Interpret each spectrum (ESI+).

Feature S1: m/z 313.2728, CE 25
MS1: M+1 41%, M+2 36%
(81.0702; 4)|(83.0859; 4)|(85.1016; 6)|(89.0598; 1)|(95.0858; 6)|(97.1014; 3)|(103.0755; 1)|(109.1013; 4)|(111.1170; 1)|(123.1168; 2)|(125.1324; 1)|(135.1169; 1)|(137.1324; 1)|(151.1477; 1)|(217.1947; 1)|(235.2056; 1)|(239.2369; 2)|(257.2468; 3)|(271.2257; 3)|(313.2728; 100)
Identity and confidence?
Likely the lipid MG 16:0 (C19H38O4, [M+H-H2O]+). It comes off at 10.9 min.
Annotated peaks: 81.0702 = C6H9+ | 83.0859 = C6H11+ | 85.1016 = C6H13+ | 95.0858 = C7H11+ | 97.1014 = C7H13+ | 103.0755 = C5H11O2+ | 109.1013 = C8H13+ | 111.1170 = C8H15+ | 123.1168 = C9H15+ | 125.1324 = C9H17+ | 135.1169 = C10H15+ | 137.1324 = C10H17+ | 151.1477 = C11H19+ | 217.1947 = C16H25+ (loss of C3H12O3) | 235.2056 = C16H27O+ (loss of C3H10O2) | 239.2369 = C16H31O+ (loss of C3H6O2) | 257.2468 = C16H33O2+ (loss of C3H4O) | 313.2728 = C19H37O3+ precursor

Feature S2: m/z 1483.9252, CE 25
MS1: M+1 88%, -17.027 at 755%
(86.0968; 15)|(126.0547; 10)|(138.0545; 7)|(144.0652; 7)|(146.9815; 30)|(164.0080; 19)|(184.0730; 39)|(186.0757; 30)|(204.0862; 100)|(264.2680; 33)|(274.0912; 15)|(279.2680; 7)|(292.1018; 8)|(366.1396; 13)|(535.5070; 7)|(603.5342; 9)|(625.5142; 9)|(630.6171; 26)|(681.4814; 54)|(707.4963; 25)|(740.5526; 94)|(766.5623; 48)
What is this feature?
Low-mass fragments fit 144.0652 C6H10NO3+, 126.0547 C6H8NO2+, 86.0968 C5H12N+. It comes off at 11.0 min.

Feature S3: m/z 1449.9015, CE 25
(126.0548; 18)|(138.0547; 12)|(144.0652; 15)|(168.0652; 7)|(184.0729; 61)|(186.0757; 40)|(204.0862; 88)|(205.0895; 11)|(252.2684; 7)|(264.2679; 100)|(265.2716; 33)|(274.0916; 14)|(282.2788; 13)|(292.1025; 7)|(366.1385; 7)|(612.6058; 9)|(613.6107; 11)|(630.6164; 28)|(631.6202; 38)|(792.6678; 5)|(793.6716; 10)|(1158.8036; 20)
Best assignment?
Low-mass fragments fit 144.0652 C6H10NO3+, 138.0547 C7H8NO2+, 126.0548 C6H8NO2+. It comes off at 11.1 min.

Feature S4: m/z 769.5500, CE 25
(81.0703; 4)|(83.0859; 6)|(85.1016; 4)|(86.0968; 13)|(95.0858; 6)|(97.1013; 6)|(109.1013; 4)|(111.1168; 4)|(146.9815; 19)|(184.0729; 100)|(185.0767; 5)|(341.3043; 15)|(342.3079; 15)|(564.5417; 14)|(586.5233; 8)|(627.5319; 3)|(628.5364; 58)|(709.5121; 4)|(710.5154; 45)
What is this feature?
Low-mass fragments fit 97.1013 C7H13+, 95.0858 C7H11+, 86.0968 C5H12N+, 83.0859 C6H11+. It comes off at 11.2 min.

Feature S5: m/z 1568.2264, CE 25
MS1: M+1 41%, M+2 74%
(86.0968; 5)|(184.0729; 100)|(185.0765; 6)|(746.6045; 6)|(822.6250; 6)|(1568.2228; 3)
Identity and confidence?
Best ion formula, uncertain: C90H173N2O14P2+. It comes off at 11.2 min.
Annotated peaks: 86.0968 = C5H12N+ | 184.0729 = C5H15NO4P+ | 1568.2228 = C90H173N2O14P2+ precursor

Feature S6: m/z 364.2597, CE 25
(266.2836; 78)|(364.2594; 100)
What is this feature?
Likely the lipid SPBP 18:0;O2 (C18H40NO5P, [M+H-H2O]+). It comes off at 11.2 min.
Annotated peaks: 266.2836 = C18H36N+ (loss of H3PO4) | 364.2594 = C18H39NO4P+ precursor

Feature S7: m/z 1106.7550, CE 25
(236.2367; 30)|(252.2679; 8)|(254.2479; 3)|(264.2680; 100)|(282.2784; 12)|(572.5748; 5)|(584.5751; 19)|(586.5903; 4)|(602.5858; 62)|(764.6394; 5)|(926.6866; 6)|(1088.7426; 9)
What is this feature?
Likely formula C58H107NO18 ([M+H]+, ion C58H108NO18+). Class: Sphingolipids. It comes off at 11.3 min.
Annotated peaks: 236.2367 = C16H30N+ | 252.2679 = C17H34N+ | 264.2680 = C18H34N+ | 282.2784 = C18H36NO+ | 764.6394 = C46H86NO7+
Chance of each structure for C58H107NO18 [M+H]+: CCCCCCCCC=CCCCCCCCCCCCC(=O)NC(COC1OC(CO)C(OC2OC(CO)C(OC3OC(CO)C(O)C(O)C3O)C(O)C2O)C(O)C1O)C(O)C=CCCCCCCCCCCCCC: 0.18 | iGb3Cer d18:1/22:1, CCCCCCCCC=CCCCCCCCCCCCC(=O)NC(COC1OC(CO)C(OC2OC(CO)C(O)C(OC3OC(CO)C(O)C(O)C3O)C2O)C(O)C1O)C(O)C=CCCCCCCCCCCCCC: 0.07 | CCCCCCCCC=CCCCCCCCCCCCCCC(=O)NC(COC1OC(CO)C(OC2OC(CO)C(OC3OC(CO)C(O)C(O)C3O)C(O)C2O)C(O)C1O)C(O)C=CCCCCCCCCCCC (in silico): 0.03 | something else: 0.72

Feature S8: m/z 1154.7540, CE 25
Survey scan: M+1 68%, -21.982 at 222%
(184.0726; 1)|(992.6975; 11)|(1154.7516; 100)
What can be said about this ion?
Tentatively CCCCCCC=CCCCCCCCC(=O)NC(COC1OC(CO)C(OC2OC(CO)C(OC3OC(CO)C(O)C(O)C3O)C(O)C2O)C(O)C1O)C(O)C=CCCC=CCCCCCCCCCCCCCCCCC or a related isomer (C60H109NO18, [M+Na]+). This ion alone may not settle the call. It comes off at 11.5 min.
Annotated peaks: 184.0726 = C10H11NNaO+ | 1154.7516 = C60H109NNaO18+ precursor

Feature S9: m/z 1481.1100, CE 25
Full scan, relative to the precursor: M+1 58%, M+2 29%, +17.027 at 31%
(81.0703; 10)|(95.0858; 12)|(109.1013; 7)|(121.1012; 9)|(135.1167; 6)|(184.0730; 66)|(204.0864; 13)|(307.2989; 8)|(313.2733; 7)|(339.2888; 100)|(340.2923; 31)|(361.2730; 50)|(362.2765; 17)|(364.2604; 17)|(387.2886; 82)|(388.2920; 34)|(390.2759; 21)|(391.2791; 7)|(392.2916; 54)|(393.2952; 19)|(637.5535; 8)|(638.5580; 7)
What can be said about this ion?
Low-mass fragments fit 135.1167 C10H15+, 121.1012 C9H13+, 109.1013 C8H13+, 95.0858 C7H11+, 81.0703 C6H9+. It comes off at 11.5 min.

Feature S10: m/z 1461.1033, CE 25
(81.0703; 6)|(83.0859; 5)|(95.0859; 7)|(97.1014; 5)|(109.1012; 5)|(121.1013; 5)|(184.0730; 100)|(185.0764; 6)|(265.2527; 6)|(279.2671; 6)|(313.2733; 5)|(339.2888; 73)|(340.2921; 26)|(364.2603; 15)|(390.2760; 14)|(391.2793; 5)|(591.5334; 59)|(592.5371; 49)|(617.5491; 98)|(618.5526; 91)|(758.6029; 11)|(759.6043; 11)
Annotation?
Low-mass fragments fit 109.1012 C8H13+, 97.1014 C7H13+, 95.0859 C7H11+, 81.0703 C6H9+. It comes off at 11.5 min.

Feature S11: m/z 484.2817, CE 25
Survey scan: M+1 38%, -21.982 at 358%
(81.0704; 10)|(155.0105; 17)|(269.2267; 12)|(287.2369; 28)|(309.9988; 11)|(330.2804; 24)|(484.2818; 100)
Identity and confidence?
A weak lead: LPE 20:4, C25H44NO7P, [M+H-H2O]+. It comes off at 11.5 min.
Annotated peaks: 81.0704 = C6H9+ | 155.0105 = C3H8O5P+ | 269.2267 = C20H29+ | 287.2369 = C20H31O+ | 330.2804 = C22H36NO+ | 484.2818 = C25H43NO6P+ precursor

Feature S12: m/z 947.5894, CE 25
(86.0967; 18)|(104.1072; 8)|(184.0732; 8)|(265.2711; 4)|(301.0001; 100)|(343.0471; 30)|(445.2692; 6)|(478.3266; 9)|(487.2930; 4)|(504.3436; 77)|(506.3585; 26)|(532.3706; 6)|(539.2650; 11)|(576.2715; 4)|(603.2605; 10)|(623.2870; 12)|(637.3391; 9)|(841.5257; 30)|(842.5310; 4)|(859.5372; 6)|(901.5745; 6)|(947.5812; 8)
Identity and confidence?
Low-mass fragments fit 104.1072 C5H14NO+, 86.0967 C5H12N+. It comes off at 11.6 min.

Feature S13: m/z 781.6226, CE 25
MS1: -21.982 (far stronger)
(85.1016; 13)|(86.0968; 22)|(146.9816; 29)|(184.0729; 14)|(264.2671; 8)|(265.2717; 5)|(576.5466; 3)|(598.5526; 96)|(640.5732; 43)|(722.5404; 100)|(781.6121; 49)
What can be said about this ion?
Low-mass fragments fit 86.0968 C5H12N+, 85.1016 C6H13+. It comes off at 11.7 min.

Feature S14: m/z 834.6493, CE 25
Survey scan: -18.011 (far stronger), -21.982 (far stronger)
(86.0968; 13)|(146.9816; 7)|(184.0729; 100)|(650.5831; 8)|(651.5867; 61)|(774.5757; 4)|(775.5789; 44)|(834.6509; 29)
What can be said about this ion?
Best ion formula, uncertain: C47H91N2NaO6P+. What was isolated is the M+1 isotope of that ion. It comes off at 11.7 min.

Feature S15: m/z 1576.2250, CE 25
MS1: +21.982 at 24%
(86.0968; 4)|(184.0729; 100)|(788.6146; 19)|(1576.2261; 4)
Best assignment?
Likely the lipid PC 36:1 (C44H86NO8P, [2M+H]+). This ion alone may not settle the call. It comes off at 11.8 min.
Annotated peaks: 184.0729 = C5H15NO4P+ | 1576.2261 = C88H173N2O16P2+ precursor

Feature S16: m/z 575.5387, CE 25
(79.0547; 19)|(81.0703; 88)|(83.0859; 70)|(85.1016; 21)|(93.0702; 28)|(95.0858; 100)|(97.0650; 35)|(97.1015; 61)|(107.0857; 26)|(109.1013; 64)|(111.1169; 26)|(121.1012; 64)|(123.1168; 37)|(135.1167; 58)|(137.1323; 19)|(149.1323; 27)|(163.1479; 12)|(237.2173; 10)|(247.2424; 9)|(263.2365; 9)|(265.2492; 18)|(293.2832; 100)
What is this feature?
Best ion formula, uncertain: C38H71O3+. The spectrum may be mixed. It comes off at 11.9 min.
Annotated peaks: 79.0547 = C6H7+ | 81.0703 = C6H9+ | 83.0859 = C6H11+ | 85.1016 = C6H13+ | 93.0702 = C7H9+ | 95.0858 = C7H11+ | 97.0650 = C6H9O+ | 97.1015 = C7H13+ | 107.0857 = C8H11+ | 109.1013 = C8H13+ | 111.1169 = C8H15+ | 121.1012 = C9H13+ | 123.1168 = C9H15+ | 135.1167 = C10H15+ | 137.1323 = C10H17+ | 149.1323 = C11H17+ | 163.1479 = C12H19+ | 247.2424 = C18H31+ | 263.2365 = C18H31O+ | 293.2832 = C20H37O+

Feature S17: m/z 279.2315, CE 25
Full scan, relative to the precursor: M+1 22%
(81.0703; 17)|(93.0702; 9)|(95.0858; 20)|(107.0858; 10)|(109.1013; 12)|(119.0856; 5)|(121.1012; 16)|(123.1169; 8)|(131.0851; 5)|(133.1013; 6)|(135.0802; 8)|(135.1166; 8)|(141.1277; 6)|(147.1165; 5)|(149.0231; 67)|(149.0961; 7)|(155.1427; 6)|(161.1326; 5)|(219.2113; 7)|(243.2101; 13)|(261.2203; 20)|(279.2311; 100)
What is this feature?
Composition C18H31O2+; not identified further. It comes off at 12.0 min.
Annotated peaks: 81.0703 = C6H9+ | 93.0702 = C7H9+ | 95.0858 = C7H11+ | 107.0858 = C8H11+ | 109.1013 = C8H13+ | 119.0856 = C9H11+ | 121.1012 = C9H13+ | 123.1169 = C9H15+ | 131.0851 = C10H11+ | 133.1013 = C10H13+ | 135.0802 = C9H11O+ | 135.1166 = C10H15+ | 141.1277 = C9H17O+ | 147.1165 = C11H15+ | 149.0961 = C10H13O+ | 155.1427 = C10H19O+ | 161.1326 = C12H17+ | 219.2113 = C16H27+ (loss of C2H4O2) | 243.2101 = C18H27+ (loss of 2 H2O) | 279.2311 = C18H31O2+ precursor

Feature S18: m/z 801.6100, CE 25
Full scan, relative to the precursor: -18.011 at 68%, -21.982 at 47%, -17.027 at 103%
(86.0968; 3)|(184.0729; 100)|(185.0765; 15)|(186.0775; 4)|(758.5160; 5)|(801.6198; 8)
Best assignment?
A weak lead: PC 34:1, C42H82NO8P, [M+CH3CN+H]+. This ion alone may not settle the call. It comes off at 12.0 min.
Annotated peaks: 184.0729 = C5H15NO4P+ | 801.6198 = C44H86N2O8P+ precursor

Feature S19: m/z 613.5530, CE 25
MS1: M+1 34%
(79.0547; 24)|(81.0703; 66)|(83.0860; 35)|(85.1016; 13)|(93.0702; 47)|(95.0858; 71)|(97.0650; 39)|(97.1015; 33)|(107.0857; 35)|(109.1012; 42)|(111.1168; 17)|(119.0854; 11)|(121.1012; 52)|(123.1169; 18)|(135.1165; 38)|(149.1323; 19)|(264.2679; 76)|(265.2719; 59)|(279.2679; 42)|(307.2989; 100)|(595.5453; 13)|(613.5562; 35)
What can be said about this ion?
Best ion formula, uncertain: C41H73O3+. This ion alone may not settle the call. It comes off at 12.0 min.
Annotated peaks: 79.0547 = C6H7+ | 81.0703 = C6H9+ | 83.0860 = C6H11+ | 85.1016 = C6H13+ | 93.0702 = C7H9+ | 95.0858 = C7H11+ | 97.0650 = C6H9O+ | 97.1015 = C7H13+ | 107.0857 = C8H11+ | 109.1012 = C8H13+ | 111.1168 = C8H15+ | 119.0854 = C9H11+ | 121.1012 = C9H13+ | 123.1169 = C9H15+ | 135.1165 = C10H15+ | 149.1323 = C11H17+ | 279.2679 = C19H35O+ | 307.2989 = C21H39O+ | 595.5453 = C41H71O2+ (loss of H2O) | 613.5562 = C41H73O3+ precursor

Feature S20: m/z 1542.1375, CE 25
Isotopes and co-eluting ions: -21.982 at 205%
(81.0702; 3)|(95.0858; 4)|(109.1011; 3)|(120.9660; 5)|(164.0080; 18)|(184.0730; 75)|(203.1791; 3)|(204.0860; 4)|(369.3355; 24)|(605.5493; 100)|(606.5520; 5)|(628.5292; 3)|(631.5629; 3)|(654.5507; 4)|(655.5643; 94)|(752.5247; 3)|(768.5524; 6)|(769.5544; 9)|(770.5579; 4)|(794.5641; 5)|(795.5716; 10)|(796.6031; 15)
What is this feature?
Best ion formula, uncertain: C84H164N2NaO16P2+. This ion alone may not settle the call. Much of the strong signal is not assigned to this ion. It comes off at 12.1 min.

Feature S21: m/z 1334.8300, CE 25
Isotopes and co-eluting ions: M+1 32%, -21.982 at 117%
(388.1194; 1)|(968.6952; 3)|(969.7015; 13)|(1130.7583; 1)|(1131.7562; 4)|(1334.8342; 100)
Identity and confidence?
Tentatively CCCCCCCCCCCCCC=CC(O)C(COC1OC(CO)C(OC2OC(CO)C(O)C(OC3OC(CO)C(O)C(OC4OC(CO)C(O)C(O)C4O)C3NC(C)=O)C2O)C(O)C1O)NC(=O)CCCCCCCCCCCCCCCCCCCCC or a related isomer (C66H122N2O23, [M+Na]+). Class: Sphingolipids. What was isolated is the M+1 isotope of that ion. It comes off at 12.1 min.

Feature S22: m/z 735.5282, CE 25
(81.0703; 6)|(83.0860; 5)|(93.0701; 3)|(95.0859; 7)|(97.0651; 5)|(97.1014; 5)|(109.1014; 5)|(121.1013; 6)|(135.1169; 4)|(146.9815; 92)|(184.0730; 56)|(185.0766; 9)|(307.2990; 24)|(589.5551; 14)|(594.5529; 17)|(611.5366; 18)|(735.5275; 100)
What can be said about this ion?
Low-mass fragments fit 121.1013 C9H13+, 109.1014 C8H13+, 97.1014 C7H13+, 97.0651 C6H9O+, 95.0859 C7H11+, 83.0860 C6H11+, 81.0703 C6H9+. The spectrum may be mixed. It comes off at 12.3 min.

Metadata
Organism: Homo sapiens
Instrument: ABI Sciex 6600 TripleTOF
Genotype: wild type
Material: Cultured cells
Strain: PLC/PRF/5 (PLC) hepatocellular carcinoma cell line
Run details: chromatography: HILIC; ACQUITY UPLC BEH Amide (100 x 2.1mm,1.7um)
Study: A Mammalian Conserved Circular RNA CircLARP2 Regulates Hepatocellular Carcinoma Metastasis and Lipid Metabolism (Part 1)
